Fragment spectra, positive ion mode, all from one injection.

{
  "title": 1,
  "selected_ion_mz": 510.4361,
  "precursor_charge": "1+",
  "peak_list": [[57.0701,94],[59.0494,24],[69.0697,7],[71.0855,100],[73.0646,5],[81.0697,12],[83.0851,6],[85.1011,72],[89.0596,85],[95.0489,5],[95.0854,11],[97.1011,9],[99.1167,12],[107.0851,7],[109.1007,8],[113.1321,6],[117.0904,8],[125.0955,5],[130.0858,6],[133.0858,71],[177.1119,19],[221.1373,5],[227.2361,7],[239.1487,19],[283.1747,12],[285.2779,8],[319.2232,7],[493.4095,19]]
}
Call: Tentatively CCCCCCCCCCCCCCCOCCOCCOCCOCCOCCOCCO or a related isomer (C27H56O7, [M+NH4]+). Class: Organooxygen compounds. Estimated probability 0.52. tR 8.5 min.
Assigned peaks: 493.4095 C27H57O7+ | 283.1747 C12H27O7+ | 239.1487 C10H23O6+ | 227.2361 C15H31O+ | 125.0955 C8H13O+ | 117.0904 C6H13O2+ | 113.1321 C8H17+ | 109.1007 C8H13+ | 107.0851 C8H11+ | 99.1167 C7H15+ | 97.1011 C7H13+ | 95.0854 C7H11+ | 95.0489 C6H7O+ | 85.1011 C6H13+ | 83.0851 C6H11+ | 81.0697 C6H9+ | 73.0646 C4H9O+ | 71.0855 C5H11+ | 69.0697 C5H9+ | 59.0494 C3H7O+ | 57.0701 C4H9+
Chance of each structure for C27H56O7 [M+NH4]+: CCCCCCCCCCCCCCCOCCOCCOCCOCCOCCOCCO (36%) | CCCCCCCCCCCCOCCOCCOCCOCCOCCOCCOC(C)C (5%) | other (59%)

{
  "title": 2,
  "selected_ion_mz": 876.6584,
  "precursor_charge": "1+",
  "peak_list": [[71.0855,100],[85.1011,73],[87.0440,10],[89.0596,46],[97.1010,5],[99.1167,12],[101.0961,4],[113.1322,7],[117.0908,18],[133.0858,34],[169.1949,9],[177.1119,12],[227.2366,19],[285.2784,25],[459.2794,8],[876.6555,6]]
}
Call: Likely formula C44H90O15 ([M+NH4]+, ion C44H94NO15+). Estimated probability 0.83. tR 8.4 min.
Assigned peaks: 876.6555 precursor | 459.2794 C20H43O11+ | 285.2784 C18H37O2+ | 227.2366 C15H31O+ | 177.1119 C8H17O4+ | 169.1949 C12H25+ | 133.0858 C6H13O3+ | 117.0908 C6H13O2+ | 113.1322 C8H17+ | 101.0961 C6H13O+ | 99.1167 C7H15+ | 97.1010 C7H13+ | 89.0596 C4H9O2+ | 87.0440 C4H7O2+ | 85.1011 C6H13+ | 71.0855 C5H11+
Chance of each structure for C44H90O15 [M+NH4]+: CCCCCCCCCCCCOCC(C)OCC(C)OCC(C)OCC(C)OCCOCCOCCOCCOCCOCCOCCOCCOCCOCCO (in silico) (19%) | other (81%)

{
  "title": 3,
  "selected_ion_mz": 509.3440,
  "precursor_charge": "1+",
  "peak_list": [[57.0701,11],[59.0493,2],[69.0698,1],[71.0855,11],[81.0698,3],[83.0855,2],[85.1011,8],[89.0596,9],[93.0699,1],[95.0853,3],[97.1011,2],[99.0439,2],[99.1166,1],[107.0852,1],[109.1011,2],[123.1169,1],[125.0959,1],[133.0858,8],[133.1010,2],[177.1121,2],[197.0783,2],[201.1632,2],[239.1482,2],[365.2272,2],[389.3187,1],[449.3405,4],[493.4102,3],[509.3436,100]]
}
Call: Likely formula C27H50O7 ([M+Na]+, ion C27H50NaO7+). Estimated probability 0.79. tR 8.5 min.
Assigned peaks: 509.3436 precursor | 239.1482 C10H23O6+ | 201.1632 C15H21+ | 197.0783 C8H14NaO4+ | 133.1010 C10H13+ | 125.0959 C8H13O+ | 123.1169 C9H15+ | 109.1011 C8H13+ | 107.0852 C8H11+ | 99.1166 C7H15+ | 99.0439 C5H7O2+ | 97.1011 C7H13+ | 95.0853 C7H11+ | 93.0699 C7H9+ | 85.1011 C6H13+ | 83.0855 C6H11+ | 81.0698 C6H9+ | 71.0855 C5H11+ | 69.0698 C5H9+ | 59.0493 C3H7O+ | 57.0701 C4H9+

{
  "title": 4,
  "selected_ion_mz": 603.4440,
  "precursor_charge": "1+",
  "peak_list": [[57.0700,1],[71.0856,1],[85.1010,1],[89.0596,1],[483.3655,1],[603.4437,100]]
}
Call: Best ion formula, uncertain: C31H64NaO9+. Estimated probability 0.52. tR 8.3 min.
Assigned peaks: 603.4437 precursor | 483.3655 C26H52NaO6+ | 85.1010 C6H13+ | 71.0856 C5H11+ | 57.0700 C4H9+

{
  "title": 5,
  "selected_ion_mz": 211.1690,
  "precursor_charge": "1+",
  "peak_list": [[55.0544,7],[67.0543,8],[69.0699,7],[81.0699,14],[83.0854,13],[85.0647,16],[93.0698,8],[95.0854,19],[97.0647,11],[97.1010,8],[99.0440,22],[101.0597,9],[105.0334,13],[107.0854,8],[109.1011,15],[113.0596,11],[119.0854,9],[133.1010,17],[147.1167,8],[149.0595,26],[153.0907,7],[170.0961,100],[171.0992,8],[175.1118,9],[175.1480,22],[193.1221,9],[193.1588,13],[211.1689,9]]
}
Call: Likely formula C13H22O2 ([M+H]+, ion C13H23O2+). Estimated probability 0.83. tR 8.4 min.
Assigned peaks: 211.1689 precursor | 193.1588 C13H21O+ | 175.1480 C13H19+ | 153.0907 C9H13O2+ | 147.1167 C11H15+ | 133.1010 C10H13+ | 113.0596 C6H9O2+ | 109.1011 C8H13+ | 107.0854 C8H11+ | 101.0597 C5H9O2+ | 99.0440 C5H7O2+ | 97.1010 C7H13+ | 97.0647 C6H9O+ | 95.0854 C7H11+ | 93.0698 C7H9+ | 85.0647 C5H9O+ | 83.0854 C6H11+ | 81.0699 C6H9+ | 69.0699 C5H9+ | 67.0543 C5H7+ | 55.0544 C4H7+

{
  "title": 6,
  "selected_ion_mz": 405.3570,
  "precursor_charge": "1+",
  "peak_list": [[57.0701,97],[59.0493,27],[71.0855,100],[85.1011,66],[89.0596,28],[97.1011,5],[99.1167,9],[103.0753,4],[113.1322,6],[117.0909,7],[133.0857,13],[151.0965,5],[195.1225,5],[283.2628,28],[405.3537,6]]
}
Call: Likely formula C23H48O5 ([M+H]+, ion C23H49O5+). Estimated probability 0.79. tR 8.5 min.
Assigned peaks: 405.3537 precursor | 195.1225 C8H19O5+ | 151.0965 C6H15O4+ | 117.0909 C6H13O2+ | 113.1322 C8H17+ | 103.0753 C5H11O2+ | 99.1167 C7H15+ | 97.1011 C7H13+ | 85.1011 C6H13+ | 71.0855 C5H11+ | 59.0493 C3H7O+ | 57.0701 C4H9+

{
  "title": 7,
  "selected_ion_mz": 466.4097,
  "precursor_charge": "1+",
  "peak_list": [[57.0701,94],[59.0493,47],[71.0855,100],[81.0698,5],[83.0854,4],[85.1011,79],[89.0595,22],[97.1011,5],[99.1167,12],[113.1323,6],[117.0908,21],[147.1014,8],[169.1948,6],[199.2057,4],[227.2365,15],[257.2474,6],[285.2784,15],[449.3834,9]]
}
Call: Tentatively CCCCCCCCCCCCCCCOCCOCCOCCOCCOCCO or a related isomer (C25H52O6, [M+NH4]+). Class: Organooxygen compounds. Estimated probability 0.51. tR 8.4 min.
Assigned peaks: 449.3834 C25H53O6+ | 227.2365 C15H31O+ | 199.2057 C13H27O+ | 169.1948 C12H25+ | 147.1014 C7H15O3+ | 117.0908 C6H13O2+ | 113.1323 C8H17+ | 99.1167 C7H15+ | 97.1011 C7H13+ | 85.1011 C6H13+ | 83.0854 C6H11+ | 81.0698 C6H9+ | 71.0855 C5H11+ | 59.0493 C3H7O+ | 57.0701 C4H9+
Chance of each structure for C25H52O6 [M+NH4]+: CCCCCCCCCCCCCCCOCCOCCOCCOCCOCCO (13%) | CCCCCCCCCCCCCOCC(C)OCC(C)OCCOCCOCCO (5%) | other (82%)

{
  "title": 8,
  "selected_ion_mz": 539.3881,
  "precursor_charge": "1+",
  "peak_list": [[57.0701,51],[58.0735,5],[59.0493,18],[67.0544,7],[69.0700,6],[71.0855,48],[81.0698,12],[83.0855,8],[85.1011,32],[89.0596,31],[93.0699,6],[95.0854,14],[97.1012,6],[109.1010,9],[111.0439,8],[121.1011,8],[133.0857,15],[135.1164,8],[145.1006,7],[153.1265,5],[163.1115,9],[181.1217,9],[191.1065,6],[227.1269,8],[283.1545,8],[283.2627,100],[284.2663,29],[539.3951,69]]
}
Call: Low-mass fragments fit 163.1115 C11H15O+, 145.1006 C11H13+, 135.1164 C10H15+, 133.0857 C6H13O3+, 121.1011 C9H13+, 111.0439 C6H7O2+, 109.1010 C8H13+, 97.1012 C7H13+, 95.0854 C7H11+, 93.0699 C7H9+, 89.0596 C4H9O2+, 85.1011 C6H13+, 83.0855 C6H11+, 81.0698 C6H9+, 71.0855 C5H11+, 69.0700 C5H9+, 67.0544 C5H7+, 59.0493 C3H7O+, 57.0701 C4H9+. Commonly read as 133.0857 (polyethylene glycol unit), 89.0596 (polyethylene glycol unit), though other structures fit. tR 8.4 min.

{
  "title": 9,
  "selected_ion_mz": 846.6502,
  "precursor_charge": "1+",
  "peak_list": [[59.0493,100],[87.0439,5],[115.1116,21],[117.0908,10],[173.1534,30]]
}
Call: Likely formula C43H88O14 ([M+NH4]+, ion C43H92NO14+). Class: Organooxygen compounds. A better scan would help confirm this. Estimated probability 0.77. tR 8.4 min.
Assigned peaks: 173.1534 C10H21O2+ | 117.0908 C6H13O2+ | 115.1116 C7H15O+ | 87.0439 C4H7O2+ | 59.0493 C3H7O+
Chance of each structure for C43H88O14 [M+NH4]+: CCCCCCCCCCCCOCC(C)OCC(C)OCC(C)OCC(C)OCC(C)OCCOCCOCCOCCOCCOCCOCCOCCO (in silico) (10%) | other (90%)

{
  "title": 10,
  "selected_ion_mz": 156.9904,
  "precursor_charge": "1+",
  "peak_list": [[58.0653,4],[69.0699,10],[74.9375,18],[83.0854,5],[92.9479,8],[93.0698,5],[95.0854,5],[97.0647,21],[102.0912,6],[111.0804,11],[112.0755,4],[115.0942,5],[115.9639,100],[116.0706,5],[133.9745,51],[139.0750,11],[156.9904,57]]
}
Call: Unknown. tR 8.4 min.

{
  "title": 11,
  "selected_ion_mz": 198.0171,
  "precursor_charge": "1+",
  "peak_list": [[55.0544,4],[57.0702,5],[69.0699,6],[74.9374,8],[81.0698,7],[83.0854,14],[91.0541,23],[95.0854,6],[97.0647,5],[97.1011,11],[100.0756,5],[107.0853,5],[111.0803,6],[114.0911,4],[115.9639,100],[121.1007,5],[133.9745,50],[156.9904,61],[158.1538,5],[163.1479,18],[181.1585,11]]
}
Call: No annotation. tR 8.3 min.

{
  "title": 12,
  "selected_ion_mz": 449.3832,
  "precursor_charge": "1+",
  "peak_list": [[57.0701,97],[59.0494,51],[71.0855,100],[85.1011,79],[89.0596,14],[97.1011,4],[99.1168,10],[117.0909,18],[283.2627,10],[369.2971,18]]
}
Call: Likely formula C25H52O6 ([M+H]+, ion C25H53O6+). Class: Organooxygen compounds. Estimated probability 0.94. tR 8.4 min.
Assigned peaks: 117.0909 C6H13O2+ | 99.1168 C7H15+ | 97.1011 C7H13+ | 85.1011 C6H13+ | 71.0855 C5H11+ | 59.0494 C3H7O+ | 57.0701 C4H9+
Chance of each structure for C25H52O6 [M+H]+: CCCCCCCCCCCCOCC(C)OCC(C)OCC(C)OCCOCCO (13%) | CCCCCCCCCCOCC(C)OCC(C)OCC(C)OCC(C)OCC(C)O (in silico) (6%) | CCCCCCCCCCOC(C)COC(C)COC(C)COC(C)COC(C)CO (4%) | other (77%)

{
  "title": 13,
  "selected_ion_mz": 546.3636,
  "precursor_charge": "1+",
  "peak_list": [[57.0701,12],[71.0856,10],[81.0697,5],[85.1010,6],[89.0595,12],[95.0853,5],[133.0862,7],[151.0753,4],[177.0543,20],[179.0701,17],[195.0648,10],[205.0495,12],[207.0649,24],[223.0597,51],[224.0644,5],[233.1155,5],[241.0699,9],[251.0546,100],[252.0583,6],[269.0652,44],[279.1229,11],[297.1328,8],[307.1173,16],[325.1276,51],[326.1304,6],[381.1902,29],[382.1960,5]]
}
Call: Likely formula C28H48O9 ([M+NH4]+, ion C28H52NO9+). Estimated probability 0.87. tR 8.4 min.
Assigned peaks: 297.1328 C15H21O6+ | 279.1229 C15H19O5+ | 269.0652 C12H13O7+ | 251.0546 C12H11O6+ | 241.0699 C11H13O6+ | 223.0597 C11H11O5+ | 207.0649 C11H11O4+ | 205.0495 C11H9O4+ | 195.0648 C10H11O4+ | 179.0701 C10H11O3+ | 177.0543 C10H9O3+ | 151.0753 C9H11O2+ | 133.0862 C6H13O3+ | 95.0853 C7H11+ | 89.0595 C4H9O2+ | 85.1010 C6H13+ | 81.0697 C6H9+ | 71.0856 C5H11+ | 57.0701 C4H9+

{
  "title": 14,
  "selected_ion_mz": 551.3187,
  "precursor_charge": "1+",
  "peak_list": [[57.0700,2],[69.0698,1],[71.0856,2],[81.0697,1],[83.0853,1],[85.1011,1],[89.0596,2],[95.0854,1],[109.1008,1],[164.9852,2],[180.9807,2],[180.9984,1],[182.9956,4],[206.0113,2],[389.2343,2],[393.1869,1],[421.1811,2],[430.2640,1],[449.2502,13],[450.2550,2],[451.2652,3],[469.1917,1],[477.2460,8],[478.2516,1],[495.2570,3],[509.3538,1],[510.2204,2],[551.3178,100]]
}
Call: Best ion formula, uncertain: C28H48NaO9+. Estimated probability 0.64. tR 8.4 min.
Assigned peaks: 551.3178 precursor | 495.2570 C24H40NaO9+ | 477.2460 C24H38NaO8+ | 451.2652 C23H40NaO7+ | 449.2502 C23H38NaO7+ | 393.1869 C19H30NaO7+ | 180.9984 C4H5O8+ | 109.1008 C8H13+ | 95.0854 C7H11+ | 89.0596 C4H9O2+ | 85.1011 C6H13+ | 83.0853 C6H11+ | 81.0697 C6H9+ | 71.0856 C5H11+ | 69.0698 C5H9+ | 57.0700 C4H9+

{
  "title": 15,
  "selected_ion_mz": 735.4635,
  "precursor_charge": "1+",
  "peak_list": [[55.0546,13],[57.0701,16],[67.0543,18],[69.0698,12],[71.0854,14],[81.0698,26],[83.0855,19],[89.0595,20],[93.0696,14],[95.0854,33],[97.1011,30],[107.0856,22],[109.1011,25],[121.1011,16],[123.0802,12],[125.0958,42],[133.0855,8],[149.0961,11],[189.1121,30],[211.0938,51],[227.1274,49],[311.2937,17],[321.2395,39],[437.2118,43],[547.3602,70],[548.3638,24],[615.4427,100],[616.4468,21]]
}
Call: Best ion formula, uncertain: C39H68NaO11+. Estimated probability 0.51. tR 8.4 min.
Assigned peaks: 615.4427 C32H64NaO9+ | 547.3602 C30H52NaO7+ | 321.2395 C18H34NaO3+ | 311.2937 C20H39O2+ | 227.1274 C12H19O4+ | 211.0938 C9H16NaO4+ | 189.1121 C9H17O4+ | 149.0961 C10H13O+ | 125.0958 C8H13O+ | 123.0802 C8H11O+ | 121.1011 C9H13+ | 109.1011 C8H13+ | 107.0856 C8H11+ | 97.1011 C7H13+ | 95.0854 C7H11+ | 93.0696 C7H9+ | 83.0855 C6H11+ | 81.0698 C6H9+ | 71.0854 C5H11+ | 69.0698 C5H9+ | 67.0543 C5H7+ | 57.0701 C4H9+ | 55.0546 C4H7+

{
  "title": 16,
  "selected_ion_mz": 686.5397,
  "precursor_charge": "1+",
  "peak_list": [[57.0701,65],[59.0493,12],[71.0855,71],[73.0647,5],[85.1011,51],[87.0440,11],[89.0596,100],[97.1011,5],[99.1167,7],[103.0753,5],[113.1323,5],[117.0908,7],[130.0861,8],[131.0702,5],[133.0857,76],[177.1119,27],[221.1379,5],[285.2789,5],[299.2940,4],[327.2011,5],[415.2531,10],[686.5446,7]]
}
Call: Tentatively CCCCCCCCCCCCCCCOCCOCCOCCOCCOCCOCCOCCOCCOCCOCCO or a related isomer (C35H72O11, [M+NH4]+). Class: Organooxygen compounds. Estimated probability 0.52. tR 8.3 min.
Assigned peaks: 686.5446 precursor | 415.2531 C18H39O10+ | 327.2011 C14H31O8+ | 299.2940 C19H39O2+ | 285.2789 C18H37O2+ | 221.1379 C10H21O5+ | 177.1119 C8H17O4+ | 133.0857 C6H13O3+ | 131.0702 C6H11O3+ | 117.0908 C6H13O2+ | 113.1323 C8H17+ | 103.0753 C5H11O2+ | 99.1167 C7H15+ | 97.1011 C7H13+ | 89.0596 C4H9O2+ | 87.0440 C4H7O2+ | 85.1011 C6H13+ | 73.0647 C4H9O+ | 71.0855 C5H11+ | 59.0493 C3H7O+ | 57.0701 C4H9+
Chance of each structure for C35H72O11 [M+NH4]+: CCCCCCCCCCCCCCCOCCOCCOCCOCCOCCOCCOCCOCCOCCOCCO (40%) | other (60%)

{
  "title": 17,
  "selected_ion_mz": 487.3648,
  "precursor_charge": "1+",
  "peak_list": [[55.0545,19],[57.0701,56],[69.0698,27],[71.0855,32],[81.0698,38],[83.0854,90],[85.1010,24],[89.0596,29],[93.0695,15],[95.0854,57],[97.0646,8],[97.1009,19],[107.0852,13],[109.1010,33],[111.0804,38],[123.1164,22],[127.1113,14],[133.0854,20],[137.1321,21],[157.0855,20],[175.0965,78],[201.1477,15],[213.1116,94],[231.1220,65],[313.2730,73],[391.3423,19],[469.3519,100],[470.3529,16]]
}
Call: Best ion formula, uncertain: C27H51O7+. tR 8.5 min.
Assigned peaks: 469.3519 C27H49O6+ | 391.3423 C22H47O5+ | 313.2730 C19H37O3+ | 231.1220 C11H19O5+ | 213.1116 C11H17O4+ | 201.1477 C11H21O3+ | 175.0965 C8H15O4+ | 157.0855 C8H13O3+ | 137.1321 C10H17+ | 127.1113 C8H15O+ | 123.1164 C9H15+ | 111.0804 C7H11O+ | 109.1010 C8H13+ | 107.0852 C8H11+ | 97.1009 C7H13+ | 97.0646 C6H9O+ | 95.0854 C7H11+ | 93.0695 C7H9+ | 85.1010 C6H13+ | 83.0854 C6H11+ | 81.0698 C6H9+ | 71.0855 C5H11+ | 69.0698 C5H9+ | 57.0701 C4H9+ | 55.0545 C4H7+

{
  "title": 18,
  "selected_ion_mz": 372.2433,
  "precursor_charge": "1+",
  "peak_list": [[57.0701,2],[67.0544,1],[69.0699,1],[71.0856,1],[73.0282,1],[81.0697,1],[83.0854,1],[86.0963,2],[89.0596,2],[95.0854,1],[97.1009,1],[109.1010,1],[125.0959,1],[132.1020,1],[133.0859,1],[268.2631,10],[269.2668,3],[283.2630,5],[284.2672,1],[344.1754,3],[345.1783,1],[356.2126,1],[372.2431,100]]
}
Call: Low-mass fragments fit 133.0859 C6H13O3+, 132.1020 C6H14NO2+, 125.0959 C8H13O+, 109.1010 C8H13+, 97.1009 C7H13+, 95.0854 C7H11+, 89.0596 C4H9O2+, 86.0963 C5H12N+, 83.0854 C6H11+, 81.0697 C6H9+, 73.0282 C3H5O2+, 71.0856 C5H11+, 69.0699 C5H9+, 67.0544 C5H7+, 57.0701 C4H9+. Commonly read as 89.0596 (polyethylene glycol unit), 86.0963 (leucine or isoleucine immonium), though other structures fit. tR 8.3 min.

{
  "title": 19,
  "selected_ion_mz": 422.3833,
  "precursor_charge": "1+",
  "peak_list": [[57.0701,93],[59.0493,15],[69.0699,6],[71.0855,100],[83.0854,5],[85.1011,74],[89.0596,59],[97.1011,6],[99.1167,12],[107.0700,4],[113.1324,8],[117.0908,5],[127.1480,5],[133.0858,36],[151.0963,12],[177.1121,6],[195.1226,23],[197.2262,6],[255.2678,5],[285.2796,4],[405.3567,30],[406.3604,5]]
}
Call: Tentatively 2-[2-[2-(2-pentadecoxyethoxy)ethoxy]ethoxy]ethanol, CCCCCCCCCCCCCCCOCCOCCOCCOCCO or a related isomer (C23H48O5, [M+NH4]+). Class: Organooxygen compounds. Estimated probability 0.52. tR 8.5 min.
Assigned peaks: 405.3567 C23H49O5+ | 197.2262 C14H29+ | 195.1226 C8H19O5+ | 151.0963 C6H15O4+ | 127.1480 C9H19+ | 117.0908 C6H13O2+ | 113.1324 C8H17+ | 107.0700 C4H11O3+ | 99.1167 C7H15+ | 97.1011 C7H13+ | 85.1011 C6H13+ | 83.0854 C6H11+ | 71.0855 C5H11+ | 69.0699 C5H9+ | 59.0493 C3H7O+ | 57.0701 C4H9+
Chance of each structure for C23H48O5 [M+NH4]+: 2-[2-[2-(2-pentadecoxyethoxy)ethoxy]ethoxy]ethanol, CCCCCCCCCCCCCCCOCCOCCOCCOCCO (38%) | other (62%)

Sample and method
Source given for the study: built environment
Mass spectrometer: Q Exactive
Run details: extract: 50% ethanol; material: metal surface swab; surface location: garbage_can; setting: office building; method: C18 positive ESI Q Exactive Plus
Data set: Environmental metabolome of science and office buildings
